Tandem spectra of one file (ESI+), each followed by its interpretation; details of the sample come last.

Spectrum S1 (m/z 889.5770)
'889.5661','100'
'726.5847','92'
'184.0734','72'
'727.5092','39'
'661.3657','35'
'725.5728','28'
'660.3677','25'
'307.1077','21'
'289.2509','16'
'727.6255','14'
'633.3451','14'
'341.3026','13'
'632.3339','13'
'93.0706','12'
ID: By mass alone: 93.0706 C7H9+. Formula: undetermined. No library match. RT 51.5 min.

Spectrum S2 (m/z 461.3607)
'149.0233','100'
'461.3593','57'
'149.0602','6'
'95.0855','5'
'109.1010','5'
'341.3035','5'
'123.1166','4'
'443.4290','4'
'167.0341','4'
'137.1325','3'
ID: Formula candidates: C29H49O4+, score 0.84. Assuming C29H49O4+: peaks explained: 149.0602 C9H9O2+, 149.0233 C8H5O3+, 123.1166 C9H15+, 109.1010 C8H13+, 95.0855 C7H11+. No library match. RT 51.2 min.

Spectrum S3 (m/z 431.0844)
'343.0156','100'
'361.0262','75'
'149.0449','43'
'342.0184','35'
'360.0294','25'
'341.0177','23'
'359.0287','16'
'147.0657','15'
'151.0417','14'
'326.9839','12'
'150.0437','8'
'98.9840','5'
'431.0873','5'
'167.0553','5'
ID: Reads as metal adduct ion. RT 50.5 min.

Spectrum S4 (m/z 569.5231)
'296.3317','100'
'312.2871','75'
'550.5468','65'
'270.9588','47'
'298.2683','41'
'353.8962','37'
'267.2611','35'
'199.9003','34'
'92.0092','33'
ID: Tentative composition C34H69N2O4+. RT 50.8 min.

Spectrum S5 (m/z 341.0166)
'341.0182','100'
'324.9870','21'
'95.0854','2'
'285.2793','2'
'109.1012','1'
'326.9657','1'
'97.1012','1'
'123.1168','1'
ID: By mass alone: 109.1012 C8H13+, 95.0854 C7H11+. Formula candidates: C10H15O9P2+, score 0.16. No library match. RT 50.5 min.

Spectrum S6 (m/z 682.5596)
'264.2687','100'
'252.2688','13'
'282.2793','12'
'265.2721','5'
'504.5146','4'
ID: Probably HexCer 34:1;O2, C40H77NO8, as [M+H-H2O]+. RT 52.3 min.
Peak assignments: 282.2793: C18H36NO+ | 264.2687: C18H34N+ | 252.2688: C17H34N+

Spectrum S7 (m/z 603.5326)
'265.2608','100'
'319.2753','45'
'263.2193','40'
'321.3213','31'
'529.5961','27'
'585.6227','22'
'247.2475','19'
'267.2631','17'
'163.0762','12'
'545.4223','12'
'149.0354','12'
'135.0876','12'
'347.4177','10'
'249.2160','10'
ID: Composition C39H71O4+; not identified further. A better scan would help confirm this. Much of the strong signal is not assigned to this ion. RT 50.1 min.

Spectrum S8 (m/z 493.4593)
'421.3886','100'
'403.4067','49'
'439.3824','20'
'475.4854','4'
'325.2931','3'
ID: Tentative composition C32H61O3+. This ion alone may not settle the call. Much of the strong signal is not assigned to this ion. RT 51.0 min.

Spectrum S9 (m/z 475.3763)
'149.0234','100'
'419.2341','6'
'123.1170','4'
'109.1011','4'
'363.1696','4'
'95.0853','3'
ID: C30H51O4+; most likely C30H50O4 as [M+H]+. No structure assigned. RT 51.1 min.
Candidates for C30H50O4 [M+H]+, with the chance of each: 0.30 Diundecyl phthalate, CCCCCCCCCCCOC(=O)c1ccccc1C(=O)OCCCCCCCCCCC | 0.11 bis(9-methyldecyl) benzene-1,2-dicarboxylate, CC(C)CCCCCCCCOC(=O)c1ccccc1C(=O)OCCCCCCCCC(C)C | 0.08 2-docosoxycarbonylbenzoic acid, CCCCCCCCCCCCCCCCCCCCCCOC(=O)c1ccccc1C(=O)O | 0.05 1-O-decyl 2-O-dodecyl benzene-1,2-dicarboxylate, CCCCCCCCCCCCOC(=O)c1ccccc1C(=O)OCCCCCCCCCC | 0.04 diundecan-2-yl benzene-1,2-dicarboxylate, CCCCCCCCCC(C)OC(=O)c1ccccc1C(=O)OC(C)CCCCCCCCC | 0.42 something else
Peak assignments: 149.0234: C8H5O3+ | 123.1170: C9H15+ | 109.1011: C8H13+

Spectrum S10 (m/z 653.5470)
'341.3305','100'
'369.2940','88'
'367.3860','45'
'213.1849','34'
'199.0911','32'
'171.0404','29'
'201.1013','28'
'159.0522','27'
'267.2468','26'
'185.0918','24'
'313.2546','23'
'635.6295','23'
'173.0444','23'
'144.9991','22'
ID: Composition C43H73O4+; not identified further. A better scan would help confirm this. Much of the strong signal is not assigned to this ion. RT 50.3 min.

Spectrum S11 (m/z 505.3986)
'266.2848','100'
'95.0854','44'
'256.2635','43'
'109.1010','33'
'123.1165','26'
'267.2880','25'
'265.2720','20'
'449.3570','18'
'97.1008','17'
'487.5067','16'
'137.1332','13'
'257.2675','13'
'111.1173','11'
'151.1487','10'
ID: Tentative composition C30H53N2O4+. A better scan would help confirm this. RT 52.4 min.
Peak assignments: 266.2848: C18H36N+ | 256.2635: C16H34NO+ | 151.1487: C11H19+ | 137.1332: C10H17+ | 123.1165: C9H15+ | 111.1173: C8H15+ | 109.1010: C8H13+ | 97.1008: C7H13+ | 95.0854: C7H11+

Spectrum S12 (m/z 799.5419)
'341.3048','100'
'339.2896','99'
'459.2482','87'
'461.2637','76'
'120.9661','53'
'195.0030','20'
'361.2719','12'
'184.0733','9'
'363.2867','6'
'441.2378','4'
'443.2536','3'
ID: Tentative composition C42H81NaO10P+. RT 51.6 min.
Peak assignments: 461.2637: C21H43NaO7P+ | 459.2482: C21H41NaO7P+ | 441.2378: C21H39NaO6P+ | 363.2867: C21H40NaO3+ | 361.2719: C21H38NaO3+ | 341.3048: C21H41O3+ | 339.2896: C21H39O3+ | 195.0030: C3H9NaO6P+

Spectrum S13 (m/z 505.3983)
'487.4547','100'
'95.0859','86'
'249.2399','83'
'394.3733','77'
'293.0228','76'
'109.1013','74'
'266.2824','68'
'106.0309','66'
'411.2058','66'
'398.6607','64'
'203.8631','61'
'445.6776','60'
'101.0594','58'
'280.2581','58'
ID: Reads as siloxane background ion. A better scan would help confirm this. RT 51.0 min.

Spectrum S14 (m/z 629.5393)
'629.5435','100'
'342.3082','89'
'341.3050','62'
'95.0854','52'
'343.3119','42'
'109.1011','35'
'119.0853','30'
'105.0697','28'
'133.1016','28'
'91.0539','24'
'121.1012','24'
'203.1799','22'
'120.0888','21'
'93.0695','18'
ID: Tentative composition C41H71O4+. What was isolated is the M+2 isotope of that ion. RT 49.9 min.

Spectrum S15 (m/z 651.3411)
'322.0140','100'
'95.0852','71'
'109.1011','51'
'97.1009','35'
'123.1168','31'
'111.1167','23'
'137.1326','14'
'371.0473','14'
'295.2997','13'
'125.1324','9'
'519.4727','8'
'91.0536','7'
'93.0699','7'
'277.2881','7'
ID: By mass alone: 137.1326 C10H17+, 125.1324 C9H17+, 123.1168 C9H15+, 111.1167 C8H15+, 109.1011 C8H13+, 97.1009 C7H13+, 95.0852 C7H11+, 93.0699 C7H9+, 91.0536 C7H7+. Formula candidates: C40H47N2O6+, score 0.14. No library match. RT 51.6 min.

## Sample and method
Organism or sample type: Homo sapiens
Mass spectrometer: LTQ Orbitrap Velos
Preparation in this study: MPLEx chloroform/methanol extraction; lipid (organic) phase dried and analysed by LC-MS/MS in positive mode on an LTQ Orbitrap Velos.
Method: lipidomics, positive mode
Time: 18 hours
Treatment: MERS-CoV delta35 mutant infection
Material: Calu-3 2B4 cells
Project: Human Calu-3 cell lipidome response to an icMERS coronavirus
